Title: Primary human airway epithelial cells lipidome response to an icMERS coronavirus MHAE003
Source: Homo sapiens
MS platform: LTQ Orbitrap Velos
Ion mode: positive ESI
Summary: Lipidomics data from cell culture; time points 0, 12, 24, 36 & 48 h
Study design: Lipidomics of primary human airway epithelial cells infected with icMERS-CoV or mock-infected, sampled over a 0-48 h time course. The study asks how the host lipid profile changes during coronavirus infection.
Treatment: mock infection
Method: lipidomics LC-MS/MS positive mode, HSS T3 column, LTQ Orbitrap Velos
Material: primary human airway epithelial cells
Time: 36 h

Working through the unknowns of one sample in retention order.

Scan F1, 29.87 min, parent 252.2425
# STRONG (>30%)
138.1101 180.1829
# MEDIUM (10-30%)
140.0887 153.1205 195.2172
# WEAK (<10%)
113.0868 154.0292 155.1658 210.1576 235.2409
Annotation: Composition C15H30N3+; not identified further. This scan alone may not settle the call. Much of the strong signal is not assigned to this ion.

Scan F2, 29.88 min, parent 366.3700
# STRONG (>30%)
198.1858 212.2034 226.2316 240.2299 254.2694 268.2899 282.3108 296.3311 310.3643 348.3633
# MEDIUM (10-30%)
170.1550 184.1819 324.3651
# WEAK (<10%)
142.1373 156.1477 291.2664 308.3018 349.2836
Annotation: Composition C24H48NO+; not identified further. This scan alone may not settle the call. Much of the strong signal is not assigned to this ion.

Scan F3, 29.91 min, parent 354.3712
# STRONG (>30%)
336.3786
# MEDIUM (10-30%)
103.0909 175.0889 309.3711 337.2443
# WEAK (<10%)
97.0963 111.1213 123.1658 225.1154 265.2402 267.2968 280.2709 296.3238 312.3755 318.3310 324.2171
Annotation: Best ion formula, uncertain: C23H48NO+. This scan alone may not settle the call. Much of the strong signal is not assigned to this ion.

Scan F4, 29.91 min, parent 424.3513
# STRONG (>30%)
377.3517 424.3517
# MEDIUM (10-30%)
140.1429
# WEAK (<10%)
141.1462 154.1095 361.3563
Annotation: Candidate ion formulas, none certain: C24H46N3O3+, score 0.42. By mass alone: 140.1429 C9H18N+.

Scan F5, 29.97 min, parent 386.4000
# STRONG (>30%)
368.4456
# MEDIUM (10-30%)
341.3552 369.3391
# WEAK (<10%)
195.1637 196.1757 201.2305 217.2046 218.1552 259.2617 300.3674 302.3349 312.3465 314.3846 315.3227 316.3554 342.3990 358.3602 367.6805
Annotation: Best ion formula, uncertain: C24H52NO2+. This scan alone may not settle the call. Much of the strong signal is not assigned to this ion.

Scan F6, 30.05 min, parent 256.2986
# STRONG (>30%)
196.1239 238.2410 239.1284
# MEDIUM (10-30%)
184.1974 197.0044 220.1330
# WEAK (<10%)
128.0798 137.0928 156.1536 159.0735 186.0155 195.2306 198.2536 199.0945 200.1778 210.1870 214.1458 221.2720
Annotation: Best ion formula, uncertain: C17H38N+. Much of the strong signal is not assigned to this ion.

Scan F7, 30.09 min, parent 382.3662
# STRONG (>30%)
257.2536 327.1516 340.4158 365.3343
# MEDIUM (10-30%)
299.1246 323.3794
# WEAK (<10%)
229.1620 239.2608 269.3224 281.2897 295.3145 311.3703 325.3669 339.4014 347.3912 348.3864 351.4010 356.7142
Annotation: Best ion formula, uncertain: C24H48NO2+.

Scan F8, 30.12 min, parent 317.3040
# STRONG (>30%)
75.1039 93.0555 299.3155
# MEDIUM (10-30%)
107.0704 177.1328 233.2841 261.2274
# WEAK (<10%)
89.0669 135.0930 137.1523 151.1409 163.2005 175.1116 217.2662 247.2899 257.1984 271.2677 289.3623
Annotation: Best ion formula, uncertain: C19H41O3+.

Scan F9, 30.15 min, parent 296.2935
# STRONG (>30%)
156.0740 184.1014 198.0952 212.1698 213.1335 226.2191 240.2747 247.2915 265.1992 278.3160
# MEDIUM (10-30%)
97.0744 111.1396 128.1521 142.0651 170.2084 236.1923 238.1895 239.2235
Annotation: No confident match or formula.

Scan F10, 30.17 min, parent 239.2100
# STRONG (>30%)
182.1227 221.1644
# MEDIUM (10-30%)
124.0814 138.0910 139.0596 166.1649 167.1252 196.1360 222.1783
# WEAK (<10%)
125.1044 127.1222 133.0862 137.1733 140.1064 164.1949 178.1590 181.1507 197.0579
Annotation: Best ion formula, uncertain: C14H27N2O+. This scan alone may not settle the call. Much of the strong signal is not assigned to this ion.

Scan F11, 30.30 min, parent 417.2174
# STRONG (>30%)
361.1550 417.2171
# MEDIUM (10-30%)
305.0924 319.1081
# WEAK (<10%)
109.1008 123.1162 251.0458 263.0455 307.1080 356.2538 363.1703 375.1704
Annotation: Candidate ion formulas, none certain: C24H34O4P+, score 0.25. Losses from the precursor: C4H8 to 361.1550.

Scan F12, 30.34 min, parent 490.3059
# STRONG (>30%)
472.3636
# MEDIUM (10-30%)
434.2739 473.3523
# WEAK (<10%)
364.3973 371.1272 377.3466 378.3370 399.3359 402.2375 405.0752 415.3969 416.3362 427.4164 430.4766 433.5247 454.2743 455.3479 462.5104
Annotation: Best ion formula, uncertain: C28H45NO4P+. This ion alone may not settle the call. Much of the strong signal is not assigned to this ion.

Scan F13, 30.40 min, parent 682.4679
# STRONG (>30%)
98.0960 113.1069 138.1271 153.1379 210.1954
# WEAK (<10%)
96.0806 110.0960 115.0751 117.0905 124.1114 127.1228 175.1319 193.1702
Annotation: By mass alone: 153.1379 C9H17N2+, 138.1271 C9H16N+, 113.1069 C6H13N2+, 98.0960 C6H12N+.

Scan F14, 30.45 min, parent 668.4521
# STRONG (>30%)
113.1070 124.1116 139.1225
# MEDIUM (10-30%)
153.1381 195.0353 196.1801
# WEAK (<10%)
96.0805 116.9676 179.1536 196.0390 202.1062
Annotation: By mass alone: 153.1381 C9H17N2+, 139.1225 C8H15N2+, 124.1116 C8H14N+, 113.1070 C6H13N2+.

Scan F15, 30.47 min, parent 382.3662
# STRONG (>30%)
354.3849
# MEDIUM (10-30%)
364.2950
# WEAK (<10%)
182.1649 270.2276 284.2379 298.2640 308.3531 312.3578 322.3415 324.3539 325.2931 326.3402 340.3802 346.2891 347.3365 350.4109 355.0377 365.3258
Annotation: Best ion formula, uncertain: C24H48NO2+. This scan alone may not settle the call. Much of the strong signal is not assigned to this ion.

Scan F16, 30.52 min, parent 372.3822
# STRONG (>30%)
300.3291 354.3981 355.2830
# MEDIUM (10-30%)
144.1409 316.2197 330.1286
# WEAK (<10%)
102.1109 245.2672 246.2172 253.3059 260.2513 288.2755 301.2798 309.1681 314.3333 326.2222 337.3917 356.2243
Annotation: Best ion formula, uncertain: C23H50NO2+.

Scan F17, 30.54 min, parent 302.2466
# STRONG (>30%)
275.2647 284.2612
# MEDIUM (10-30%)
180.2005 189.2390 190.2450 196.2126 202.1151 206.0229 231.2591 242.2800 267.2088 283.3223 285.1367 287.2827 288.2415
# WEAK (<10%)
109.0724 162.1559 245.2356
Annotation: Best ion formula, uncertain: C20H32NO+. Much of the strong signal is not assigned to this ion.

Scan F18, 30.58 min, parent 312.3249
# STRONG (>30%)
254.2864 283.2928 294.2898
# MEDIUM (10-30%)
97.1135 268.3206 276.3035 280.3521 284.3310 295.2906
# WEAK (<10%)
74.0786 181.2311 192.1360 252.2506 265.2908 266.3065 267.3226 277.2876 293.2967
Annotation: Best ion formula, uncertain: C20H42NO+.

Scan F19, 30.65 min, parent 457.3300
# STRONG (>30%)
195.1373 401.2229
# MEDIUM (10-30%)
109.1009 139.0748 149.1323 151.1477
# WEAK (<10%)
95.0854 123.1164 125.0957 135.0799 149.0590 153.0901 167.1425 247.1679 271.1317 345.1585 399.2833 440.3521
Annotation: Best ion formula, uncertain: C29H45O4+. This scan alone may not settle the call. (p = 0.63).
Assigned peaks: 271.1317 = C17H19O3+ | 247.1679 = C16H23O2+ | 195.1373 = C12H19O2+ | 167.1425 = C11H19O+ | 153.0901 = C9H13O2+ | 151.1477 = C11H19+ | 149.1323 = C11H17+ | 149.0590 = C9H9O2+ | 139.0748 = C8H11O2+ | 135.0799 = C9H11O+ | 125.0957 = C8H13O+ | 123.1164 = C9H15+ | 109.1009 = C8H13+ | 95.0854 = C7H11+

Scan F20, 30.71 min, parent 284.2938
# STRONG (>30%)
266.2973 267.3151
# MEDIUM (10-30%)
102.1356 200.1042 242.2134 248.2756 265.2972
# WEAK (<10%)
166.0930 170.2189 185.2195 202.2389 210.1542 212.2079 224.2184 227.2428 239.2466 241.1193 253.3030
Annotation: Best ion formula, uncertain: C18H38NO+. Much of the strong signal is not assigned to this ion.

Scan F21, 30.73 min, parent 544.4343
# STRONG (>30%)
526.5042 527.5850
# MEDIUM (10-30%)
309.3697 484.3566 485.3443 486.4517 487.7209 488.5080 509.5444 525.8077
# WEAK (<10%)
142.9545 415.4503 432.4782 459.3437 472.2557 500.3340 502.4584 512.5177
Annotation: Best ion formula, uncertain: C34H58NO4+. Much of the strong signal is not assigned to this ion.

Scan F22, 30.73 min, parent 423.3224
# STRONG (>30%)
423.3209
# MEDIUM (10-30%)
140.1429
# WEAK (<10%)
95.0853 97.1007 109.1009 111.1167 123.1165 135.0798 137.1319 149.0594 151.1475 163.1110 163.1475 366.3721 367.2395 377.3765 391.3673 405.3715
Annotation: By mass alone: 163.1475 C12H19+, 151.1475 C11H19+, 140.1429 C9H18N+, 137.1319 C10H17+, 123.1165 C9H15+, 111.1167 C8H15+, 109.1009 C8H13+, 97.1007 C7H13+, 95.0853 C7H11+.

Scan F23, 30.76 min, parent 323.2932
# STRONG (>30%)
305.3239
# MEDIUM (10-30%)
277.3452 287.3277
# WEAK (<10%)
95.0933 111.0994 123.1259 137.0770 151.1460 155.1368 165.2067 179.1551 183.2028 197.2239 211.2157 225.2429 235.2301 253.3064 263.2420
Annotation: Composition C21H39O2+; not identified further. This scan alone may not settle the call. Much of the strong signal is not assigned to this ion.

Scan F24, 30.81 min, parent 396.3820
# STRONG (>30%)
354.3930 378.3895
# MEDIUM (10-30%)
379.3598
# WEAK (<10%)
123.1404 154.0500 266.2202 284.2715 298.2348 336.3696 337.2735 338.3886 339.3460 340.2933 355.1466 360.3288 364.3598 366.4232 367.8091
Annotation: Best ion formula, uncertain: C25H50NO2+. Much of the strong signal is not assigned to this ion.

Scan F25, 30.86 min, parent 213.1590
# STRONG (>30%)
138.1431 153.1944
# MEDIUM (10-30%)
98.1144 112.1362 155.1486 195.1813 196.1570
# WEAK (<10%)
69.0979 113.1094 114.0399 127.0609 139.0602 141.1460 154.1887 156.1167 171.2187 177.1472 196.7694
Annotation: Composition C11H21N2O2+; not identified further. This scan alone may not settle the call. Much of the strong signal is not assigned to this ion.
